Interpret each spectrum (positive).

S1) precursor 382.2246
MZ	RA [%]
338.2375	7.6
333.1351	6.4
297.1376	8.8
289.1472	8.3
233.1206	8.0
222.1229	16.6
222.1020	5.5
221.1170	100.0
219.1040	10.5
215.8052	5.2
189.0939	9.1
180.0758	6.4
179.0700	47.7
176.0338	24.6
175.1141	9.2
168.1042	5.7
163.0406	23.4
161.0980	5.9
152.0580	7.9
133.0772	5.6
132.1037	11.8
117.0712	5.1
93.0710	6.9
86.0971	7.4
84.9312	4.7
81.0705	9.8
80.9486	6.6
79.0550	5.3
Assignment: Fragments with one fitting formula: 86.0971 C5H12N+, 81.0705 C6H9+, 79.0550 C6H7+. Eluted at 184 s.

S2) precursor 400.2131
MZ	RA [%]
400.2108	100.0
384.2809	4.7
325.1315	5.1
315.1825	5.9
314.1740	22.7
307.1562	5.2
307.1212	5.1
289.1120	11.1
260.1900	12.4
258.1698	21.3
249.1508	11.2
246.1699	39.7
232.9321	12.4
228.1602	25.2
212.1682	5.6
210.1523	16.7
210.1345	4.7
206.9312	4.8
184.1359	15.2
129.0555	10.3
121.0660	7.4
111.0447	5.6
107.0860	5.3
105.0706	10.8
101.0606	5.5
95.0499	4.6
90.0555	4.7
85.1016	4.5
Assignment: Fragments with one fitting formula: 129.0555 C6H9O3+, 111.0447 C6H7O2+, 107.0860 C8H11+, 105.0706 C8H9+, 101.0606 C5H9O2+, 95.0499 C6H7O+, 90.0555 C3H8NO2+, 85.1016 C6H13+. Eluted at 199 s.

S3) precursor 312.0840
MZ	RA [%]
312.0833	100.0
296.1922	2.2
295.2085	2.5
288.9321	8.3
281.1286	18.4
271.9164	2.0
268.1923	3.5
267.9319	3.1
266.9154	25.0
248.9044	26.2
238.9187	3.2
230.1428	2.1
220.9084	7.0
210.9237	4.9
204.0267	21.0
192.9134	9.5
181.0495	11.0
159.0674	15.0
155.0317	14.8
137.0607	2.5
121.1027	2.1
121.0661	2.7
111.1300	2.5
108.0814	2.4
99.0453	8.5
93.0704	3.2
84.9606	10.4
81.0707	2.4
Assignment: Ion formula probably C15H15NNaO5+. This ion alone may not settle the call. Eluted at 181 s.

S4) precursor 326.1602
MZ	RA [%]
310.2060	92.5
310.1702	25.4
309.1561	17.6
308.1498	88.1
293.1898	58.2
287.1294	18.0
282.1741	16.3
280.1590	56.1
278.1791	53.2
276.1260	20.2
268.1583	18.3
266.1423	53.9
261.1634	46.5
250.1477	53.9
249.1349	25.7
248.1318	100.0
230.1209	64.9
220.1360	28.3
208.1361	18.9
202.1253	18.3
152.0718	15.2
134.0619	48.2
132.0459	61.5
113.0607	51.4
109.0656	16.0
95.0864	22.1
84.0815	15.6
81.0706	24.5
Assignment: Ion formula probably C16H24NO6+. A better scan would help confirm this. Eluted at 186 s.

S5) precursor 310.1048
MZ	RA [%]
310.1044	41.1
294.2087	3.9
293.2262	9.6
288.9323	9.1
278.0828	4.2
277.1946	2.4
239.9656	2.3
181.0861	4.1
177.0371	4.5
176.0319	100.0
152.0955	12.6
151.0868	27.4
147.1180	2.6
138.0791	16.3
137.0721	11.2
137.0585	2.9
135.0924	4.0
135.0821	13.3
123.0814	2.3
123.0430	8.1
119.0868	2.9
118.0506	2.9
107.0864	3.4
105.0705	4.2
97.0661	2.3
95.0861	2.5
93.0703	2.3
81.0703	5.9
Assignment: Ion C16H17NNaO4+, likely [M+Na]+ of C16H17NO4; structure open. Eluted at 194 s.
Annotated peaks: 81.0703 = C6H9+ | 105.0705 = C8H9+ | 176.0319 = C7H7NNaO3+ | 181.0861 = C10H13O3+ | 310.1044 = precursor

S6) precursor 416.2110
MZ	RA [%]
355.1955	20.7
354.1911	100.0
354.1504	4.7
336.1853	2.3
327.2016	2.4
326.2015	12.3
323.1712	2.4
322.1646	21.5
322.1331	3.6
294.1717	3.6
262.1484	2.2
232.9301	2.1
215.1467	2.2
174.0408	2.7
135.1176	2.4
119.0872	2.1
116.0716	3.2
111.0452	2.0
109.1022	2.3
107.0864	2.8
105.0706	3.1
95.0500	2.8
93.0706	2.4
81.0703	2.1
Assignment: Candidate ion formulas, none certain: C20H34NO6S+, score 0.55. If C20H34NO6S+: fragment formulas: 354.1911 C18H28NO6+, 322.1646 C17H24NO5+. Eluted at 184 s.

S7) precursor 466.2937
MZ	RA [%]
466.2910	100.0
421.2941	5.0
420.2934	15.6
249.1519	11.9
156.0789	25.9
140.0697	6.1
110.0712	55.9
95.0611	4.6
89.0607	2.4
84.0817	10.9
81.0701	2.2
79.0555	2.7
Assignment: Fragments with one fitting formula: 95.0611 C5H7N2+, 84.0817 C5H10N+. Eluted at 183 s.

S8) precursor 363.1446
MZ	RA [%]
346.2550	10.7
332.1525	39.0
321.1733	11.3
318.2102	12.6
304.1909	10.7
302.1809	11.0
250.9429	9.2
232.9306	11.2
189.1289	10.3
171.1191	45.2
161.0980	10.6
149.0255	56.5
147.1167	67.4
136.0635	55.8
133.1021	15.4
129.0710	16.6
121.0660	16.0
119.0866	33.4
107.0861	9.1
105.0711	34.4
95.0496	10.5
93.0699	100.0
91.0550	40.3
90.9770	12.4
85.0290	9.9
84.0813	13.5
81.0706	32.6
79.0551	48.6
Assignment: Fragments with one fitting formula: 147.1167 C11H15+, 133.1021 C10H13+, 107.0861 C8H11+, 95.0496 C6H7O+, 93.0699 C7H9+, 91.0550 C7H7+, 85.0290 C4H5O2+, 84.0813 C5H10N+, 81.0706 C6H9+, 79.0551 C6H7+. Eluted at 199 s.

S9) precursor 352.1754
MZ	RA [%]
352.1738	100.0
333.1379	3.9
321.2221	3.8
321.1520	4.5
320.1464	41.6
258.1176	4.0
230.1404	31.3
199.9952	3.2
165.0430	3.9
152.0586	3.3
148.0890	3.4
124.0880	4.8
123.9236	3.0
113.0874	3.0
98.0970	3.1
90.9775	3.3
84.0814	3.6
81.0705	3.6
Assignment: Fragments with one fitting formula: 98.0970 C6H12N+, 84.0814 C5H10N+, 81.0705 C6H9+. Eluted at 191 s.

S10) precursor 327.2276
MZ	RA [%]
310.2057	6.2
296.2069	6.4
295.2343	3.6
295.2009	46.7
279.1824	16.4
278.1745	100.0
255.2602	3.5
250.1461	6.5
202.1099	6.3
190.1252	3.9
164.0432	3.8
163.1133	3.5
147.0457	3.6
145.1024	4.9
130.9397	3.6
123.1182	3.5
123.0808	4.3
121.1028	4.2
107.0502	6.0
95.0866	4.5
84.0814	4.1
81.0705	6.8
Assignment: Losses from the precursor: CH4O to 295.2009. Fragments with one fitting formula: 81.0705 C6H9+. Candidate ion formulas, none certain: C17H31N2O4+, score 0.34. Eluted at 183 s.

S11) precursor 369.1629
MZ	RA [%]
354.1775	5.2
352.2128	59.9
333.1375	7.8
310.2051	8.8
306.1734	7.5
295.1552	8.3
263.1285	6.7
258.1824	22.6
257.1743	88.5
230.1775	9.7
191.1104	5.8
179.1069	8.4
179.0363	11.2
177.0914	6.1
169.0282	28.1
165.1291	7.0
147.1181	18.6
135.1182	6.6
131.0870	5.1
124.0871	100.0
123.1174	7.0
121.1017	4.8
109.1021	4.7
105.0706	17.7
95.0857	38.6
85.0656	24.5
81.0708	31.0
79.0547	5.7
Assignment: Fragments with one fitting formula: 123.1174 C9H15+, 105.0706 C8H9+, 95.0857 C7H11+, 85.0656 C5H9O+, 81.0708 C6H9+, 79.0547 C6H7+. Eluted at 186 s.

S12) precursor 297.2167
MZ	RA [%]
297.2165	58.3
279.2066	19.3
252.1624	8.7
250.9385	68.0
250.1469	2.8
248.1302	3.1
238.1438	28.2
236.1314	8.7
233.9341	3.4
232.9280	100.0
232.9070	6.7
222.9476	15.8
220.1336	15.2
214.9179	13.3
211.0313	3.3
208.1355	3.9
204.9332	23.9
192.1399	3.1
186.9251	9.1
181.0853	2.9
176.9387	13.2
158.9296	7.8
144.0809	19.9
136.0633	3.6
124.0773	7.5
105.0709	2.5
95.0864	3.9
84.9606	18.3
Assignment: Losses from the precursor: H2O to 279.2066, C3H9N to 238.1438. Eluted at 193 s.

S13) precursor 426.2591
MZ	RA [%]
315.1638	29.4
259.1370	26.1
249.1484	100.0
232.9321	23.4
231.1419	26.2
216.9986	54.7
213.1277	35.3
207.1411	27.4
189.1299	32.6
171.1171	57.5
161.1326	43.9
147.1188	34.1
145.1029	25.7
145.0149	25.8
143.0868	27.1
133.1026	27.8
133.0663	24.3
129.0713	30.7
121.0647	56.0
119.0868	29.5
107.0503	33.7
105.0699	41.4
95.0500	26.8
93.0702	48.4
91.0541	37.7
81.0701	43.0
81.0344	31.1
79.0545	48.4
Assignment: Fragments with one fitting formula: 171.1171 C13H15+, 161.1326 C12H17+, 105.0699 C8H9+, 95.0500 C6H7O+, 93.0702 C7H9+, 91.0541 C7H7+, 81.0701 C6H9+, 81.0344 C5H5O+, 79.0545 C6H7+. Eluted at 187 s.

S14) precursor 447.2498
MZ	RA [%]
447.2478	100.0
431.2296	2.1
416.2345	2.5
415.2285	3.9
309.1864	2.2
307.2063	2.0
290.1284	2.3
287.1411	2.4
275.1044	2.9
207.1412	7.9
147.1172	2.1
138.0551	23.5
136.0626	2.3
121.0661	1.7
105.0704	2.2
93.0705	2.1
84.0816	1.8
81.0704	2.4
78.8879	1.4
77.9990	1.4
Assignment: Fragments with one fitting formula: 147.1172 C11H15+, 105.0704 C8H9+, 93.0705 C7H9+, 84.0816 C5H10N+, 81.0704 C6H9+. Eluted at 204 s.

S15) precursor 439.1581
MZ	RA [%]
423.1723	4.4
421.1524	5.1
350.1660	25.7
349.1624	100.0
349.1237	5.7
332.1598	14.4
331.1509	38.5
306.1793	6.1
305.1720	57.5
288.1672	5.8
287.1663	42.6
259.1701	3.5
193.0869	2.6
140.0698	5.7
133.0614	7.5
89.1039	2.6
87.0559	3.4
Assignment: Ion C19H28NaO10+, likely [M+Na]+ of C19H28O10; structure open. Class: Carboxylic acids and derivatives. Eluted at 203 s.
Annotated peaks: 133.0614 = C7H10NaO+ | 305.1720 = C16H26NaO4+ | 331.1509 = C17H24NaO5+ | 332.1598 = C17H25NaO5+• | 349.1624 = C17H26NaO6+ loss of C2H2O4

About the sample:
Organism: Zea mays with Bacillus subtilis
Acquired on: Q-Exactive
Preparation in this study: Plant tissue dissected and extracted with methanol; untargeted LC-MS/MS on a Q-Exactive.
Extract: methanol
Material: corn plant tissue
Treatment: Bacillus subtilis inoculation
Dataset: Corn-Bacillus Interaction V
Accession: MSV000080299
